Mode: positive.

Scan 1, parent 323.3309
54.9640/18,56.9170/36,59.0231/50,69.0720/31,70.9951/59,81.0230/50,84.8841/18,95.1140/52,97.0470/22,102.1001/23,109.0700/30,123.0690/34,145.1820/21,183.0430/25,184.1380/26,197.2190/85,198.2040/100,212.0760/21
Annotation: Ion formula C22H43O+; adduct and structure open. This scan alone may not settle the call. Much of the strong signal is not assigned to this ion. Retention 24.2 min.

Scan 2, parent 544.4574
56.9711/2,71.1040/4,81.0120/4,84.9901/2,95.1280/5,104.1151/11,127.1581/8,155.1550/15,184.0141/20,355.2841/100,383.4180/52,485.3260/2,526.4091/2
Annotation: Ion formula probably C31H62NO6+. Retention 24.2 min.

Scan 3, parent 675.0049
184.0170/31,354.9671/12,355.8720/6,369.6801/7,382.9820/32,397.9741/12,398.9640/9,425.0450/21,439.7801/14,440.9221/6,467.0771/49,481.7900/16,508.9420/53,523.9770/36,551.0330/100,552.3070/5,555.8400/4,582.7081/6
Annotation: Likely inorganic or metal-containing ion. Confidence 0.65. Retention 24.2 min.

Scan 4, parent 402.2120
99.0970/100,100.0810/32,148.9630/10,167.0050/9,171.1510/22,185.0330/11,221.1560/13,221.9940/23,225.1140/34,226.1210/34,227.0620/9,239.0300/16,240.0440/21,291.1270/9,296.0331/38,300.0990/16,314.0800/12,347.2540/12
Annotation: Likely siloxane background ion. This scan alone may not settle the call. Confidence 0.93. Retention 24.2 min.

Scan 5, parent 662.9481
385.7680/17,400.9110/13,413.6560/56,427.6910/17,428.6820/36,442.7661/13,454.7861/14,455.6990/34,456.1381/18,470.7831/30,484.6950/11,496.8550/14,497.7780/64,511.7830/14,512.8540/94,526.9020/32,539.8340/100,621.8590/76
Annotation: Likely inorganic or metal-containing ion. Confidence 0.65. Retention 24.2 min.

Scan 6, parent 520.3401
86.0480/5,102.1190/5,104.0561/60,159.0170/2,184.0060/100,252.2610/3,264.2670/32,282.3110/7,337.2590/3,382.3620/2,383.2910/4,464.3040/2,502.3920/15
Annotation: Likely formula C26H50NO7P ([M+H]+, ion C26H51NO7P+). This scan alone may not settle the call. Confidence 0.79. Retention 24.2 min.

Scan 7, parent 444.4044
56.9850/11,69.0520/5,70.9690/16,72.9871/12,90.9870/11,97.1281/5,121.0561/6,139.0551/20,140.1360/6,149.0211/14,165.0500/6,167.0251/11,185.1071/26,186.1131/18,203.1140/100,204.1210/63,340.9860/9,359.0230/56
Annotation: Ion formula probably C26H54NO4+. Retention 24.2 min.

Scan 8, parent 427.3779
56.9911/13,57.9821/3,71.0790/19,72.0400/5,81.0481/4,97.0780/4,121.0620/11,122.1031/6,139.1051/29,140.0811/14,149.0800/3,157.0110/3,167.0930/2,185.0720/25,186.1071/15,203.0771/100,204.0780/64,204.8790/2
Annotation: Ion formula probably C26H51O4+. This scan alone may not settle the call. Much of the strong signal is not assigned to this ion. Retention 24.2 min.

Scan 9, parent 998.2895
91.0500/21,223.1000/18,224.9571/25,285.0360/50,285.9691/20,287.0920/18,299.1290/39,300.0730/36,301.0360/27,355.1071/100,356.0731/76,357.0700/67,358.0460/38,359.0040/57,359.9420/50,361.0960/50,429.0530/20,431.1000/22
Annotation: Likely siloxane background ion. This scan alone may not settle the call. Confidence 0.93. Retention 24.2 min.

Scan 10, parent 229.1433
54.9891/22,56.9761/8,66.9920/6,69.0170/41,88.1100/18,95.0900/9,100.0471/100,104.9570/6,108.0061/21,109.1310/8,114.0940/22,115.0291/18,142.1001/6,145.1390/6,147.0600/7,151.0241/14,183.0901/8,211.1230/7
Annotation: Ion formula probably C12H21O4+. This ion alone may not settle the call. Much of the strong signal is not assigned to this ion. Retention 24.2 min.

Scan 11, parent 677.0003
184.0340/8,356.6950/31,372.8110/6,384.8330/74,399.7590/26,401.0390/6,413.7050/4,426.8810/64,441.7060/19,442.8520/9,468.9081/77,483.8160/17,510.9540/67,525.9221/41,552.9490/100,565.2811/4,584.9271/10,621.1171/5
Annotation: Likely inorganic or metal-containing ion. Confidence 0.65. Retention 24.2 min.

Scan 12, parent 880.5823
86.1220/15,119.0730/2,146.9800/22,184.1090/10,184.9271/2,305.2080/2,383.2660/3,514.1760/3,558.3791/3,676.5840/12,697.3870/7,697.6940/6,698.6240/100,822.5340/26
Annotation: Likely the lipid PC 42:8 (C50H84NO8P, [M+Na]+). This scan alone may not settle the call. Confidence 0.74. Retention 24.2 min.

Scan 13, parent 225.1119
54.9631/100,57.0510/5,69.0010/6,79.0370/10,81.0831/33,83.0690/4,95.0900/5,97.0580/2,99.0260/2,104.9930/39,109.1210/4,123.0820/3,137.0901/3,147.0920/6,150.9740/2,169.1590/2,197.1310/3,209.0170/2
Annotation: Ion formula C12H17O4+; adduct and structure open. This scan alone may not settle the call. Much of the strong signal is not assigned to this ion. Retention 24.2 min.

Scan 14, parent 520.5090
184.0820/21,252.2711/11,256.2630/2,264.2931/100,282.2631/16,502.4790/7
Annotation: Ion formula C34H66NO2+; adduct and structure open. This scan alone may not settle the call. Much of the strong signal is not assigned to this ion. Retention 24.2 min.

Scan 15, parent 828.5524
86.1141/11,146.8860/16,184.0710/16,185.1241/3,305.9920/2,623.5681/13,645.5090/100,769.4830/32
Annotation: A weak lead: PC 38:6, C46H80NO8P, [M+Na]+. This scan alone may not settle the call. Confidence 0.63. Retention 24.2 min.

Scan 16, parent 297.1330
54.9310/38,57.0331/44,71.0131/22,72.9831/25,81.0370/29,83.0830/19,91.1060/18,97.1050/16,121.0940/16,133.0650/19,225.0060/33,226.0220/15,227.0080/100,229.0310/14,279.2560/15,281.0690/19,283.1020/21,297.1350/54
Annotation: Formula: undetermined. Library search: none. Retention 24.2 min.

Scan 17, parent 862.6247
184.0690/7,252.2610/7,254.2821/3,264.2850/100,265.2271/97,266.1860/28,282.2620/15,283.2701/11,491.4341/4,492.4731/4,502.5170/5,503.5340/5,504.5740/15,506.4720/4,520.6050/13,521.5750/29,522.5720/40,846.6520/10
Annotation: Ion formula C46H88NO13+; adduct and structure open. This scan alone may not settle the call. Much of the strong signal is not assigned to this ion. Retention 24.2 min.

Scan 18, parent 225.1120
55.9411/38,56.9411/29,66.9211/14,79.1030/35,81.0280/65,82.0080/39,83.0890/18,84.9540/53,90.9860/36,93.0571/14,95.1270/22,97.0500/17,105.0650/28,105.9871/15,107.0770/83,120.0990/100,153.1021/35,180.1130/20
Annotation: Ion formula C12H17O4+; adduct and structure open. This scan alone may not settle the call. Much of the strong signal is not assigned to this ion. Retention 24.2 min.

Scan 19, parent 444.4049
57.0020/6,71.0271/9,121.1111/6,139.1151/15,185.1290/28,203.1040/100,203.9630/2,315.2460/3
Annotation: Ion formula probably C26H54NO4+. Much of the strong signal is not assigned to this ion. Retention 24.2 min.

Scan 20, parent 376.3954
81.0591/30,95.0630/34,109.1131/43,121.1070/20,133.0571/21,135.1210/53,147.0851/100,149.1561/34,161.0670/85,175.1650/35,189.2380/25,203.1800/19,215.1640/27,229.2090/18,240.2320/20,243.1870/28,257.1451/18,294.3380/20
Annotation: Formula: undetermined. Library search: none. Retention 24.2 min.

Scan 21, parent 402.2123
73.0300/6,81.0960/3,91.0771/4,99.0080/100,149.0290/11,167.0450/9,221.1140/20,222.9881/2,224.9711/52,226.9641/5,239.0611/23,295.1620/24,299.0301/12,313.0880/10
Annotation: Likely siloxane background ion. This scan alone may not settle the call. Confidence 0.93. Retention 24.2 min.

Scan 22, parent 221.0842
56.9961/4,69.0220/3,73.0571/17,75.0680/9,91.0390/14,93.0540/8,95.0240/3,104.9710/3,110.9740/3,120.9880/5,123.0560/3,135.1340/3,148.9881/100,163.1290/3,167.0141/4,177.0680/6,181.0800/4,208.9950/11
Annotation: Formula: undetermined. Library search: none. Retention 24.2 min.

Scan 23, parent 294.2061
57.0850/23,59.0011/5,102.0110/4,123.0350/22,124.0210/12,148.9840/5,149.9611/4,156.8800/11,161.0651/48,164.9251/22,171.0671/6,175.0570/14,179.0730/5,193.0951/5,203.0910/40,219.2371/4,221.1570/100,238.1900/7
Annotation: Ion formula probably C17H28NO3+. Much of the strong signal is not assigned to this ion. Retention 24.2 min.

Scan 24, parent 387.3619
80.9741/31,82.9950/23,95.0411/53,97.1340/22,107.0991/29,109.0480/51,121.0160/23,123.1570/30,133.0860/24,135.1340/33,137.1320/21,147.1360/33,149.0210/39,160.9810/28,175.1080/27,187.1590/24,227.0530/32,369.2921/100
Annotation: Formula: undetermined. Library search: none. Retention 24.2 min.

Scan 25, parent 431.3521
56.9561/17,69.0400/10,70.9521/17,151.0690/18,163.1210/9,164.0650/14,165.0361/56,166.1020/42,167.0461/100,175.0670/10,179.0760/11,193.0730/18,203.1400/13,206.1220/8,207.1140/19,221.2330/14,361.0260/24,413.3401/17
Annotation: Losses from the precursor: H2O to 413.3401. Formula: undetermined. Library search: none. Retention 24.2 min.

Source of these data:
Species: Homo sapiens
Acquired on: Orbitrap Eclipse
Method: MS/MS in quadrupole linear ion trap
Material: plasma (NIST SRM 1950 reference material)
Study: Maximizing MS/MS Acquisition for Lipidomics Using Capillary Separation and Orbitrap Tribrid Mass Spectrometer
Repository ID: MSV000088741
